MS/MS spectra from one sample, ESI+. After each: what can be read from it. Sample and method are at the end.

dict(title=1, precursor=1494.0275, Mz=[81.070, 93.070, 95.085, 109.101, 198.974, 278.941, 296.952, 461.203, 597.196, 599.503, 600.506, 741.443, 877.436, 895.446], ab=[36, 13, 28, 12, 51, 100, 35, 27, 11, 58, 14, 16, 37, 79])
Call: Best ion formula, uncertain: C83H148NO17P2+. Likely class: Glycerophospholipids. The selected precursor is its M+1 isotope peak. The spectrum may be mixed. tR 9.0 min. Collision energy 30.

dict(title=2, precursor_charge="1+", precursor=1283.8205, Mz=[73.991, 84.045, 126.056, 144.065, 186.077, 204.087, 252.268, 264.269, 282.279, 304.200, 558.556, 576.571, 1062.727, 1118.850], ab=[3, 3, 23, 5, 6, 25, 11, 100, 6, 11, 4, 38, 6, 3], annotation=["", "", "C6H8NO2+", "C6H10NO3+", "C8H12NO4+", "C8H14NO5+", "C17H34N+", "C18H34N+", "C18H36NO+", "", "", "", "", ""])
Call: [M+H]+ of C64H118N2O23; a weak lead is GA1 d18:1/20:0, CCCCCCCCCCCCCC=CC(O)C(COC1OC(CO)C(OC2OC(CO)C(OC3OC(CO)C(O)C(OC4OC(CO)C(O)C(O)C4O)C3NC(C)=O)C(O)C2O)C(O)C1O)NC(=O)CCCCCCCCCCCCCCCCCCC or something close to it. Likely class: Sphingolipids. tR 5.6 min. Collision energy 30.

dict(title=3, precursor_charge="1+", precursor=1209.7832, Mz=[197.046, 252.269, 264.269, 274.093, 282.280, 292.300, 295.989, 304.196, 558.560, 576.571, 738.624, 870.006, 900.676], ab=[2, 11, 100, 9, 13, 2, 2, 8, 4, 29, 10, 2, 2], annotation=["", "C17H34N+", "C18H34N+", "C11H16NO7+", "C18H36NO+", "", "", "", "", "", "C44H84NO7+", "", ""])
Call: [M+H]+ of C61H112N2O21; a weak lead is GM3 d18:1/20:0, CCCCCCCCCCCCCC=CC(O)C(COC1OC(CO)C(OC2OC(CO)C(O)C(OC3(C(=O)O)CC(O)C(NC(C)=O)C(C(O)C(O)CO)O3)C2O)C(O)C1O)NC(=O)CCCCCCCCCCCCCCCCCCC or something close to it. Likely class: Sphingolipids. tR 5.1 min. Collision energy 30.
Chance of each structure for C61H112N2O21 [M+H]+: GM3 d18:1/20:0, CCCCCCCCCCCCCC=CC(O)C(COC1OC(CO)C(OC2OC(CO)C(O)C(OC3(C(=O)O)CC(O)C(NC(C)=O)C(C(O)C(O)CO)O3)C2O)C(O)C1O)NC(=O)CCCCCCCCCCCCCCCCCCC, p=0.39; none of these, p=0.61

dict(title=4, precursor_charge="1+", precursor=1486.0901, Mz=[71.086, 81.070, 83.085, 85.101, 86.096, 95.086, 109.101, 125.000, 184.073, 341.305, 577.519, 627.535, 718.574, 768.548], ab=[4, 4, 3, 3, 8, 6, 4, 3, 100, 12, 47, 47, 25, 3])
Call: Small ions: 95.086 C7H11+, 86.096 C5H12N+. No formula scored well. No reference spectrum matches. tR 5.6 min. Collision energy 30.

dict(title=5, precursor_charge="1+", precursor=1497.9762, Mz=[81.070, 93.070, 95.086, 107.085, 109.101, 176.993, 195.003, 256.959, 274.969, 599.503, 625.519, 873.461, 899.481, 1497.967], ab=[23, 11, 18, 7, 9, 10, 7, 19, 100, 36, 34, 33, 32, 12], annotation=["C6H9+", "C7H9+", "C7H11+", "C8H11+", "C8H13+", "C3H7NaO5P+", "C3H9NaO6P+", "C3H8NaO8P2+", "C3H10NaO9P2+", "", "", "", "", "C83H144NaO17P2+ (precursor)"])
Call: C83H144NaO17P2+; most likely C83H144O17P2 as [M+Na]+. No structure assigned. Likely class: Glycerophospholipids. tR 9.0 min. Collision energy 30.

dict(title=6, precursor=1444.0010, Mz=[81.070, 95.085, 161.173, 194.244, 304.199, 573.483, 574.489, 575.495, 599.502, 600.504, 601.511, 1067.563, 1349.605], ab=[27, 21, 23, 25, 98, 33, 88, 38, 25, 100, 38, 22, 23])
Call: Small ions: 95.085 C7H11+, 81.070 C6H9+. No formula scored well. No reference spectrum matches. tR 8.8 min. Collision energy 30.

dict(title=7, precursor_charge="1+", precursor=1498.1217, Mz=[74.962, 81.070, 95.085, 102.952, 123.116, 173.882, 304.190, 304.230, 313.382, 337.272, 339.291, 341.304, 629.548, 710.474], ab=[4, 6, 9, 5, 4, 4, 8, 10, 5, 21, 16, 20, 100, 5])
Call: Small ions: 95.085 C7H11+, 81.070 C6H9+. No formula scored well. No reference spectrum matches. tR 6.1 min. Collision energy 30.

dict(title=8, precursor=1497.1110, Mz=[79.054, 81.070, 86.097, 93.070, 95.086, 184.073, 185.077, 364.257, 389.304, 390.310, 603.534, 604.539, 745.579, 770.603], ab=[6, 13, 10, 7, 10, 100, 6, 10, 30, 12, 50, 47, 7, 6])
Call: Small ions: 95.086 C7H11+, 93.070 C7H9+, 86.097 C5H12N+, 81.070 C6H9+, 79.054 C6H7+. No formula scored well. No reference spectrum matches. tR 5.7 min. Collision energy 30.

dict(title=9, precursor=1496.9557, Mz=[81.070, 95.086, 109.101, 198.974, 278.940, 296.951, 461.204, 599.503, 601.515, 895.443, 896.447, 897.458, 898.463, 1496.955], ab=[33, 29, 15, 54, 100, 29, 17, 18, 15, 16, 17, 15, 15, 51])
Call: Small ions: 109.101 C8H13+, 95.086 C7H11+, 81.070 C6H9+. No formula scored well. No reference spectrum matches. tR 9.3 min. Collision energy 30.

dict(title=10, precursor_charge="1+", precursor=1277.7698, Mz=[74.020, 139.974, 141.969, 304.202, 384.892, 388.121, 583.724, 712.482, 750.592, 912.436, 912.637, 1074.688, 1086.626, 1277.770], ab=[1, 1, 4, 8, 2, 6, 1, 2, 7, 2, 51, 8, 2, 100], annotation=["", "", "", "C20H27NNa+", "", "C14H23NNaO10+", "", "", "", "", "", "", "", "C62H114N2NaO23+ (precursor)"])
Call: [M+Na]+ of C62H114N2O23; a weak lead is CCCCCCCCCCCCCC=CC(O)C(COC1OC(CO)C(OC2OC(CO)C(OC3OC(CO)C(O)C(O)C3NC(C)=O)C(OC3OC(CO)C(O)C(O)C3O)C2O)C(O)C1O)NC(=O)CCCCCCCCCCCCCCCCC or something close to it. Likely class: Sphingolipids. tR 5.0 min. Collision energy 30.

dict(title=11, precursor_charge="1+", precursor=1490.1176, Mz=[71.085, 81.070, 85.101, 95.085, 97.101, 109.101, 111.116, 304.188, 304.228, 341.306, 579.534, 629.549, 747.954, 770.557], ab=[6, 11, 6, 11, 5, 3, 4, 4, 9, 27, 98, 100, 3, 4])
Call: Small ions: 95.085 C7H11+, 85.101 C6H13+, 81.070 C6H9+, 71.085 C5H11+. No formula scored well. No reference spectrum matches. tR 6.1 min. Collision energy 30.

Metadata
Organism: Homo sapiens
MS platform: Thermo Q Exactive HF hybrid Orbitrap
Genotype: HADHA mutant
Time: 6 days
Treatment: fatty acid supplementation
Mass range: highmz
Material: iPSC-derived cardiomyocytes
Method: reversed phase C18, positive mode
Dataset: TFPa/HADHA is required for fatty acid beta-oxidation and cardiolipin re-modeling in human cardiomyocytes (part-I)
